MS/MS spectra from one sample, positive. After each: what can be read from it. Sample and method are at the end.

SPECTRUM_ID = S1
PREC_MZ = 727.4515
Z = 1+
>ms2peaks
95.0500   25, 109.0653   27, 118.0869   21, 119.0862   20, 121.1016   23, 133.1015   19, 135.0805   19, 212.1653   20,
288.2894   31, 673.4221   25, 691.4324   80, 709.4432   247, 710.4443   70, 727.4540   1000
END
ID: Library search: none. Candidate ion formulas, none certain: C41H63N2O9+ (87% of fragment height). Mass differences fit H2O to 709.4432, 2 H2O to 691.4324, 3 H2O to 673.4221. Small ions: 135.0805 C9H11O+, 119.0862 C9H11+, 118.0869 C5H12NO2+, 109.0653 C7H9O+, 95.0500 C6H7O+. tR 8.6 min.

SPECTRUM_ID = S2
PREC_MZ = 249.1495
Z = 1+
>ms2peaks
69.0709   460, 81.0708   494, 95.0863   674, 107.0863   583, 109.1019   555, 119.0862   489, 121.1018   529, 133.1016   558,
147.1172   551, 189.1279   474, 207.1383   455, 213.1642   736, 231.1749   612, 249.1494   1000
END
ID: Ion C15H21O3+, likely [M+H]+ of C15H20O3; structure open. tR 11.3 min.
Peak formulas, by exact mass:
  249.1494 precursor
  207.1383 C13H19O2+
  189.1279 C13H17O+
  147.1172 C11H15+
  119.0862 C9H11+
  109.1019 C8H13+
  107.0863 C8H11+
  95.0863 C7H11+
  81.0708 C6H9+
  69.0709 C5H9+

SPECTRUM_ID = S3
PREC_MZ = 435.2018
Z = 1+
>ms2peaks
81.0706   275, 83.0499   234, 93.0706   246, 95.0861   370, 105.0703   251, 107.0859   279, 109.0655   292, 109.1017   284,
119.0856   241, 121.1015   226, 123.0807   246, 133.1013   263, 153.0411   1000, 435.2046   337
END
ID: Tentative composition C23H31O8+. tR 9.1 min.
Peak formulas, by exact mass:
  435.2046 precursor
  119.0856 C9H11+
  109.1017 C8H13+
  109.0655 C7H9O+
  107.0859 C8H11+
  105.0703 C8H9+
  95.0861 C7H11+
  93.0706 C7H9+
  83.0499 C5H7O+
  81.0706 C6H9+

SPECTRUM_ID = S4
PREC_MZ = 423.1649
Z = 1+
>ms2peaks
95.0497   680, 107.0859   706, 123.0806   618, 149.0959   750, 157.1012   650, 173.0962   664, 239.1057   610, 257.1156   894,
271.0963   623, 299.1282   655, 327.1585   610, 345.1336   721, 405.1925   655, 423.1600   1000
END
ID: Tentative composition C21H27O9+. tR 7.5 min.
Peak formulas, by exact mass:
  345.1336 C19H21O6+
  299.1282 C18H19O4+
  173.0962 C12H13O+
  157.1012 C12H13+
  149.0959 C10H13O+
  107.0859 C8H11+
  95.0497 C6H7O+

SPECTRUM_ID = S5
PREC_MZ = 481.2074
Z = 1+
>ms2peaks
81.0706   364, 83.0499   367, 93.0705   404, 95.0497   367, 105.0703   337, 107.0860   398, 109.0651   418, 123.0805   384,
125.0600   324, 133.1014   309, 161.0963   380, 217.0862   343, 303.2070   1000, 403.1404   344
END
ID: Ion C24H33O10+, likely [M+H]+ of C24H32O10; structure open. tR 6.9 min.
Peak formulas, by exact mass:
  403.1404 C21H23O8+
  217.0862 C13H13O3+
  161.0963 C11H13O+
  125.0600 C7H9O2+
  109.0651 C7H9O+
  107.0860 C8H11+
  105.0703 C8H9+
  95.0497 C6H7O+
  93.0705 C7H9+
  83.0499 C5H7O+
  81.0706 C6H9+

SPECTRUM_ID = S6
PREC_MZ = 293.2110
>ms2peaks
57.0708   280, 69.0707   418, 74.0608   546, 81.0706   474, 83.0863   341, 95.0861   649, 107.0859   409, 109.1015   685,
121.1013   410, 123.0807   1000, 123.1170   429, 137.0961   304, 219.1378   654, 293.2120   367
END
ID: Tentative composition C18H29O3+. tR 12.5 min.
Peak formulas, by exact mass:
  293.2120 precursor
  219.1378 C14H19O2+
  137.0961 C9H13O+
  123.1170 C9H15+
  109.1015 C8H13+
  107.0859 C8H11+
  95.0861 C7H11+
  83.0863 C6H11+
  81.0706 C6H9+
  69.0707 C5H9+
  57.0708 C4H9+

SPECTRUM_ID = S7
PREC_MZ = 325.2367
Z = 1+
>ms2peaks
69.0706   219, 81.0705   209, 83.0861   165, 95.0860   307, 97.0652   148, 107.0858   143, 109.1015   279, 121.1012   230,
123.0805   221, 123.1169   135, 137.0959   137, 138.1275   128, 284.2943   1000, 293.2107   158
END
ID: Tentative composition C19H33O4+. tR 12.3 min.
Peak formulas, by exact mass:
  137.0959 C9H13O+
  123.1169 C9H15+
  109.1015 C8H13+
  107.0858 C8H11+
  97.0652 C6H9O+
  95.0860 C7H11+
  83.0861 C6H11+
  81.0705 C6H9+
  69.0706 C5H9+

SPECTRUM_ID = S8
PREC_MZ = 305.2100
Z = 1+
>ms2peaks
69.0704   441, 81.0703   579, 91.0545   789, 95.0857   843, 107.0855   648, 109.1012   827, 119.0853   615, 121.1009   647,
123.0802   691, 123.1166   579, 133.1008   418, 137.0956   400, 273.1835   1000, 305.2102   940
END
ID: The ion is C19H29O3+. tR 11.8 min.
Peak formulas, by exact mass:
  305.2102 precursor
  137.0956 C9H13O+
  123.1166 C9H15+
  119.0853 C9H11+
  109.1012 C8H13+
  107.0855 C8H11+
  95.0857 C7H11+
  91.0545 C7H7+
  81.0703 C6H9+
  69.0704 C5H9+

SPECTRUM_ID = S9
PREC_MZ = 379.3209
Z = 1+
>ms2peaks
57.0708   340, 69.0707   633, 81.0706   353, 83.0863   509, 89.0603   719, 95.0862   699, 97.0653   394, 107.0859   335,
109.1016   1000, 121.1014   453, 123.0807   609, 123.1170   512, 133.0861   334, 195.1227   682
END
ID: Tentative composition C24H43O3+. tR 13.2 min.
Peak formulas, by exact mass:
  123.1170 C9H15+
  109.1016 C8H13+
  107.0859 C8H11+
  97.0653 C6H9O+
  95.0862 C7H11+
  83.0863 C6H11+
  81.0706 C6H9+
  69.0707 C5H9+
  57.0708 C4H9+

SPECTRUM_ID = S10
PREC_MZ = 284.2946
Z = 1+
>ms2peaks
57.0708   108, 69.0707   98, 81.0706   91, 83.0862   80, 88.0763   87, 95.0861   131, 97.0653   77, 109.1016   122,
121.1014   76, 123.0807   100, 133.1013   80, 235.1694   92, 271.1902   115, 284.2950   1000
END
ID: Ion C18H38NO+, likely [M+H]+ of C18H37NO; structure open. tR 11.4 min.
Peak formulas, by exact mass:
  284.2950 precursor
  109.1016 C8H13+
  97.0653 C6H9O+
  95.0861 C7H11+
  88.0763 C4H10NO+
  83.0862 C6H11+
  81.0706 C6H9+
  69.0707 C5H9+
  57.0708 C4H9+

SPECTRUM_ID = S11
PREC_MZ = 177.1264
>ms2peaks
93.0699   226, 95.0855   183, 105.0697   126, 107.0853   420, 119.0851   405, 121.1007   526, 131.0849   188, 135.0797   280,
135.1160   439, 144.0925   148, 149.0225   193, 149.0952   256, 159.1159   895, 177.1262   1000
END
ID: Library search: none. Formula: undetermined. Mass differences fit H2O to 159.1159, C2H4 to 149.0952, C2H2O to 135.1160, C3H6 to 135.0797. Small ions: 107.0853 C8H11+, 105.0697 C8H9+, 95.0855 C7H11+, 93.0699 C7H9+. tR 12.0 min.

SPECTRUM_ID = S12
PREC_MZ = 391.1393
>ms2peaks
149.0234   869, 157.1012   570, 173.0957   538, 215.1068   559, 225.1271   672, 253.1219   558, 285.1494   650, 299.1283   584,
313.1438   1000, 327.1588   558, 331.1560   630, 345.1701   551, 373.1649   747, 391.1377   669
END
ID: Tentative composition C20H23O8+. tR 6.8 min.
Peak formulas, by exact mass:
  391.1377 precursor
  313.1438 C19H21O4+
  299.1283 C18H19O4+
  285.1494 C18H21O3+
  215.1068 C14H15O2+
  173.0957 C12H13O+
  157.1012 C12H13+
  149.0234 C8H5O3+

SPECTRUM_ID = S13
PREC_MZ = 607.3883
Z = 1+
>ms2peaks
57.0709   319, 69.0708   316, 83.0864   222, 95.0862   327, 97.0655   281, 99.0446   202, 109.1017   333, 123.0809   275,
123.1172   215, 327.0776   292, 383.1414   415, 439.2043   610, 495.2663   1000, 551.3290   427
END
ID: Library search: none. Formula: undetermined. Small ions: 123.1172 C9H15+, 109.1017 C8H13+, 99.0446 C5H7O2+, 97.0655 C6H9O+, 95.0862 C7H11+, 83.0864 C6H11+. tR 13.2 min.

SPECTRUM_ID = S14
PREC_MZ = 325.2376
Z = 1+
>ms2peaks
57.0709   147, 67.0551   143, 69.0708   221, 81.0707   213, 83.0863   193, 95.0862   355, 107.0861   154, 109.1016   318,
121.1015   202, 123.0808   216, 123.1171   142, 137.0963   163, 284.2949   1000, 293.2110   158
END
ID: Tentative composition C19H33O4+. tR 11.6 min.
Peak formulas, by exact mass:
  293.2110 C18H29O3+
  137.0963 C9H13O+
  123.1171 C9H15+
  109.1016 C8H13+
  107.0861 C8H11+
  95.0862 C7H11+
  83.0863 C6H11+
  81.0707 C6H9+
  69.0708 C5H9+
  67.0551 C5H7+
  57.0709 C4H9+

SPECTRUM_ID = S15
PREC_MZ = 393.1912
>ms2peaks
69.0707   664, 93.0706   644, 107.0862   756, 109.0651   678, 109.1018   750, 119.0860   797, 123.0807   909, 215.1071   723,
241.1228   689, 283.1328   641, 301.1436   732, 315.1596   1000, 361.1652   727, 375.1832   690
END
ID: Ion C21H29O7+, likely [M+H]+ of C21H28O7; structure open. tR 9.0 min.
Peak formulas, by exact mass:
  361.1652 C20H25O6+
  315.1596 C19H23O4+
  301.1436 C18H21O4+
  283.1328 C18H19O3+
  241.1228 C16H17O2+
  215.1071 C14H15O2+
  119.0860 C9H11+
  109.1018 C8H13+
  109.0651 C7H9O+
  107.0862 C8H11+
  93.0706 C7H9+
  69.0707 C5H9+

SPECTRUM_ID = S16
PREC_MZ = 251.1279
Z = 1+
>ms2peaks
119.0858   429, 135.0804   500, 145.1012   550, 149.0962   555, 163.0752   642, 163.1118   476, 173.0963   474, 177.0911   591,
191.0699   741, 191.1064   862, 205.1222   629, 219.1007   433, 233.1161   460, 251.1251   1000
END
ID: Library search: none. Formula: undetermined. Mass differences fit CH2O2 to 205.1222, C2H4O2 to 191.1064, C5H8O4 to 119.0858. Small ions: 163.1118 C11H15O+, 149.0962 C10H13O+, 145.1012 C11H13+, 119.0858 C9H11+. tR 6.8 min.

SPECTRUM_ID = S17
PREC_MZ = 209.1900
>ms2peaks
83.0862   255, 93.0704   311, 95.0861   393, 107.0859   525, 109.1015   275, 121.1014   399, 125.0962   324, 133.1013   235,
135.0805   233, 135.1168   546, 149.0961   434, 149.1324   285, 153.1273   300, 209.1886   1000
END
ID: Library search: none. Formula: undetermined. Mass differences fit C4H8 to 153.1273. Small ions: 149.1324 C11H17+, 135.1168 C10H15+, 125.0962 C8H13O+, 109.1015 C8H13+, 107.0859 C8H11+, 95.0861 C7H11+, 93.0704 C7H9+, 83.0862 C6H11+. tR 9.6 min.

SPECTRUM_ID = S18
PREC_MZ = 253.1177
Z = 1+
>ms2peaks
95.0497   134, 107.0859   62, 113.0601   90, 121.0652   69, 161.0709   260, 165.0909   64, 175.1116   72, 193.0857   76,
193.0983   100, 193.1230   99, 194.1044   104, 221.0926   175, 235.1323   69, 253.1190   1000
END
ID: Ion C12H17N2O4+, likely [M+H]+ of C12H16N2O4; structure open. tR 7.5 min.
Peak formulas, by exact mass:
  253.1190 precursor
  221.0926 C11H13N2O3+
  193.0983 C10H13N2O2+
  193.0857 C11H13O3+
  165.0909 C10H13O2+
  161.0709 C9H9N2O+
  121.0652 C8H9O+
  113.0601 C6H9O2+
  107.0859 C8H11+
  95.0497 C6H7O+

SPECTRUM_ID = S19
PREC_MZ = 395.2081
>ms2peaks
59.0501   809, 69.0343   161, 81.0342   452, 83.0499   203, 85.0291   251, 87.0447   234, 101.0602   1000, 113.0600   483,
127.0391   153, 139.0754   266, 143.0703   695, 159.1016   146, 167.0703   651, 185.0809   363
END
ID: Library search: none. Formula: undetermined. Small ions: 143.0703 C7H11O3+, 127.0391 C6H7O3+, 113.0600 C6H9O2+, 101.0602 C5H9O2+, 87.0447 C4H7O2+, 85.0291 C4H5O2+, 83.0499 C5H7O+, 81.0342 C5H5O+, 69.0343 C4H5O+. tR 8.6 min.

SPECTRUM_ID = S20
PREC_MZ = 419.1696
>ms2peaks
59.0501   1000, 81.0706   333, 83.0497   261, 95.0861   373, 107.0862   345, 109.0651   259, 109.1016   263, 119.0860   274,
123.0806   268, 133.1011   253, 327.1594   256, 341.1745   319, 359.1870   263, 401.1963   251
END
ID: Ion C22H27O8+, likely [M+H]+ of C22H26O8; structure open. tR 8.6 min.
Peak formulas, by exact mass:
  341.1745 C21H25O4+
  327.1594 C20H23O4+
  119.0860 C9H11+
  109.1016 C8H13+
  109.0651 C7H9O+
  107.0862 C8H11+
  95.0861 C7H11+
  83.0497 C5H7O+
  81.0706 C6H9+
  59.0501 C3H7O+

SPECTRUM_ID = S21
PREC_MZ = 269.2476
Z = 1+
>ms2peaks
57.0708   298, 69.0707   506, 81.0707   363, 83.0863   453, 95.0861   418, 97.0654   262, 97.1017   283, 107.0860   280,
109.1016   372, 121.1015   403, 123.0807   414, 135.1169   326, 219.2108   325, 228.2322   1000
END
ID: The ion is C17H33O2+. tR 12.5 min.
Peak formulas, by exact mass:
  219.2108 C16H27+
  135.1169 C10H15+
  109.1016 C8H13+
  107.0860 C8H11+
  97.1017 C7H13+
  97.0654 C6H9O+
  95.0861 C7H11+
  83.0863 C6H11+
  81.0707 C6H9+
  69.0707 C5H9+
  57.0708 C4H9+

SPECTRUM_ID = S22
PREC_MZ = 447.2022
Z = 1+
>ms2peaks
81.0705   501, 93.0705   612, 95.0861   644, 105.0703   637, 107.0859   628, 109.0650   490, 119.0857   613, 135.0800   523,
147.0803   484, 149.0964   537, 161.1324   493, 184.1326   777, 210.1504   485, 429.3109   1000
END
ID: The ion is C24H31O8+. A better scan would help confirm this. tR 7.4 min.
Peak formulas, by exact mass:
  161.1324 C12H17+
  149.0964 C10H13O+
  147.0803 C10H11O+
  135.0800 C9H11O+
  119.0857 C9H11+
  109.0650 C7H9O+
  107.0859 C8H11+
  105.0703 C8H9+
  95.0861 C7H11+
  93.0705 C7H9+
  81.0705 C6H9+

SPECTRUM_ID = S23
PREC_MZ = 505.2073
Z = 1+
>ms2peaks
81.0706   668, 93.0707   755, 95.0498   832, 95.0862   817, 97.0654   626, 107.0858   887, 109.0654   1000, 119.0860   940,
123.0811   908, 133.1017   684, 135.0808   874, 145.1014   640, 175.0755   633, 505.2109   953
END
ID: Tentative composition C26H33O10+. tR 7.8 min.
Peak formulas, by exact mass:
  505.2109 precursor
  175.0755 C11H11O2+
  145.1014 C11H13+
  135.0808 C9H11O+
  119.0860 C9H11+
  109.0654 C7H9O+
  107.0858 C8H11+
  97.0654 C6H9O+
  95.0862 C7H11+
  95.0498 C6H7O+
  93.0707 C7H9+
  81.0706 C6H9+

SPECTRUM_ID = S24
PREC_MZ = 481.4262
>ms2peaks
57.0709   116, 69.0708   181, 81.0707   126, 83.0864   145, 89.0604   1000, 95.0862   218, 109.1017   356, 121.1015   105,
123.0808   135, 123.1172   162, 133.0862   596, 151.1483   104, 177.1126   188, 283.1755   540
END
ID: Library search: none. Formula: undetermined. Small ions: 151.1483 C11H19+, 123.1172 C9H15+, 109.1017 C8H13+, 95.0862 C7H11+, 89.0604 C4H9O2+, 83.0864 C6H11+, 81.0707 C6H9+. Commonly read as 89.0604 (polyethylene glycol unit), though other structures fit. tR 13.2 min.

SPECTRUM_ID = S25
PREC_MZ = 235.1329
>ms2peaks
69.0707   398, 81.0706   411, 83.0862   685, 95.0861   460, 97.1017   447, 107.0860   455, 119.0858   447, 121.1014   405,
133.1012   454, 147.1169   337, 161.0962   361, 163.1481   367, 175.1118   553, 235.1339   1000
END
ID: Ion C14H19O3+, likely [M+H]+ of C14H18O3; structure open. tR 10.2 min.
Peak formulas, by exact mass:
  235.1339 precursor
  175.1118 C12H15O+
  163.1481 C12H19+
  161.0962 C11H13O+
  147.1169 C11H15+
  119.0858 C9H11+
  107.0860 C8H11+
  97.1017 C7H13+
  95.0861 C7H11+
  83.0862 C6H11+
  81.0706 C6H9+
  69.0707 C5H9+

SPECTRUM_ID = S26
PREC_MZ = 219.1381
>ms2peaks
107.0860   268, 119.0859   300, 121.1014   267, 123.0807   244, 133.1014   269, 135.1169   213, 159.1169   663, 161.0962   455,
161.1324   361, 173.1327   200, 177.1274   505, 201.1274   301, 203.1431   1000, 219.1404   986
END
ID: The ion is C14H19O2+. tR 13.0 min.
Peak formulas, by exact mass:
  219.1404 precursor
  201.1274 C14H17O+
  177.1274 C12H17O+
  173.1327 C13H17+
  161.1324 C12H17+
  161.0962 C11H13O+
  159.1169 C12H15+
  135.1169 C10H15+
  119.0859 C9H11+
  107.0860 C8H11+

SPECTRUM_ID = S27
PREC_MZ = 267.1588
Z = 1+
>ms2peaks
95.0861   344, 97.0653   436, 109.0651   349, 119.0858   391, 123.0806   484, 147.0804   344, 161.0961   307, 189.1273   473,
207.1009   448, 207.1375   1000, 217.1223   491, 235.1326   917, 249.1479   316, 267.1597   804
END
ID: The ion is C15H23O4+. tR 8.9 min.
Peak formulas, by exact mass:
  267.1597 precursor
  235.1326 C14H19O3+
  217.1223 C14H17O2+
  189.1273 C13H17O+
  161.0961 C11H13O+
  147.0804 C10H11O+
  119.0858 C9H11+
  109.0651 C7H9O+
  97.0653 C6H9O+
  95.0861 C7H11+

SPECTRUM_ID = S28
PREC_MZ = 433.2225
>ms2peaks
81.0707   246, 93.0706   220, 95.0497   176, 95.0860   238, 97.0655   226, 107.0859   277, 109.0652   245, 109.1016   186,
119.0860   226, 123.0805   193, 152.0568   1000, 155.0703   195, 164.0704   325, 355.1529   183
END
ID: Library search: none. Formula: undetermined. Small ions: 119.0860 C9H11+, 109.1016 C8H13+, 109.0652 C7H9O+, 107.0859 C8H11+, 97.0655 C6H9O+, 95.0860 C7H11+, 95.0497 C6H7O+, 93.0706 C7H9+, 81.0707 C6H9+. tR 8.5 min.

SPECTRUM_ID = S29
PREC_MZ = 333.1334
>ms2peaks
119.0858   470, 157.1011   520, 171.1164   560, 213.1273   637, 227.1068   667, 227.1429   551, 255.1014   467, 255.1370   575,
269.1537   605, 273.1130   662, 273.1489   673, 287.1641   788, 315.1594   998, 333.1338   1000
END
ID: Tentative composition C18H21O6+. Another ion of the same compound would help confirm this. tR 7.5 min.
Peak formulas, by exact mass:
  333.1338 precursor
  273.1130 C16H17O4+
  255.1014 C16H15O3+
  227.1429 C16H19O+
  227.1068 C15H15O2+
  213.1273 C15H17O+
  171.1164 C13H15+
  157.1011 C12H13+
  119.0858 C9H11+

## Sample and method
Listed for the study as a whole: Synechococcus, environmental samples
MS platform: Q Exactive
Method: Pos mode, MS2
Study: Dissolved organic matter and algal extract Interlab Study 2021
